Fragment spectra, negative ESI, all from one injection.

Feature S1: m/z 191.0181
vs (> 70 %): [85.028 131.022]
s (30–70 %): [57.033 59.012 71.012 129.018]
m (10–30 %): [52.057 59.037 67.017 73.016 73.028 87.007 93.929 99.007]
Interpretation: Ion formula probably C6H7O7-. This scan alone may not settle the call. Much of the strong signal is not assigned to this ion. Retention 5.6 min. Collision energy 35.

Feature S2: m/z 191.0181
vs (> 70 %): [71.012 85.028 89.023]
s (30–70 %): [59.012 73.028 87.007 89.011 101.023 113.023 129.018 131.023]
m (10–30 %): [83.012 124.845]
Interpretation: Ion formula probably C6H7O7-. This scan alone may not settle the call. Retention 6.1 min. Collision energy 35.

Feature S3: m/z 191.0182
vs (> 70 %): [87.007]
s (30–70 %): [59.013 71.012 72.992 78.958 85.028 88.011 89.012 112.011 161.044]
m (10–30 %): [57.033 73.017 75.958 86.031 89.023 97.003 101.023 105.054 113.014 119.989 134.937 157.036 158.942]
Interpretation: Ion formula probably C6H7O7-. Much of the strong signal is not assigned to this ion. Retention 6.9 min. Collision energy 35.

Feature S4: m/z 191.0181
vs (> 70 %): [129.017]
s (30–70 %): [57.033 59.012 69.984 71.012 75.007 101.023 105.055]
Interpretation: C6H7O7-; most likely C6H8O7 as [M-H]-. No structure assigned. Much of the strong signal is not assigned to this ion. Retention 5.0 min. Collision energy 35.

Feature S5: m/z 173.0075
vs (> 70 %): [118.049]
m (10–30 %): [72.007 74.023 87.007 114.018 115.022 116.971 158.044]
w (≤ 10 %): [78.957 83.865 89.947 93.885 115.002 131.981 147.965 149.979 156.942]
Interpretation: Precursor loses C3H2O3 to 87.007. Ion formula C6H5O6-; adduct and structure open. This scan alone may not settle the call. Much of the strong signal is not assigned to this ion. Retention 6.6 min. Collision energy 35.

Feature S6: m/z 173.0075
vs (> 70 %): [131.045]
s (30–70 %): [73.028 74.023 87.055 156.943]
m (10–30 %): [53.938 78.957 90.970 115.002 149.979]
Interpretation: Ion formula C6H5O6-; adduct and structure open. This scan alone may not settle the call. Much of the strong signal is not assigned to this ion. The spectrum may be mixed. Retention 6.1 min. Collision energy 35.

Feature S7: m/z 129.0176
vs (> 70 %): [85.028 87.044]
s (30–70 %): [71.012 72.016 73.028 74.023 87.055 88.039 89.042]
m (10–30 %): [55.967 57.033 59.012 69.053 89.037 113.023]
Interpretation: Precursor loses CO2 to 85.028. Fragments with one fitting formula: 113.023 C5H5O3-. Possible markers: 113.023 (hexuronic acid or hexose fragment). Formula: undetermined. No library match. Retention 7.0 min. Collision energy 35.

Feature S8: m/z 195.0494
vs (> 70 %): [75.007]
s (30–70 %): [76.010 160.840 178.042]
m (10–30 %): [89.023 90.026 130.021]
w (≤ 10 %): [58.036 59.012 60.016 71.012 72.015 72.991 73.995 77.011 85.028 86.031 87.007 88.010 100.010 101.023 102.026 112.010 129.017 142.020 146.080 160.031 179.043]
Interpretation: Ion formula C6H11O7-; adduct and structure open. Much of the strong signal is not assigned to this ion. Retention 6.7 min. Collision energy 35.

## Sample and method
Species: Mus musculus
Mass spectrometer: Thermo Q Exactive Orbitrap
Study design: Atlas of mouse fetal tissue metabolism from mid to late gestation in normal and diabetic (Akita) pregnancy, using 13C-glucose infusion of dams. Fetal brain and heart and maternal serum were compared across embryonic days and maternal genotype.
Run details: time: embryonic day 15; treatment: 13C-glucose infusion of dam for 3 hours; health: diabetic pregnancy (hyperglycemic); material: fetal brain; genotype: Akita diabetic dam
Data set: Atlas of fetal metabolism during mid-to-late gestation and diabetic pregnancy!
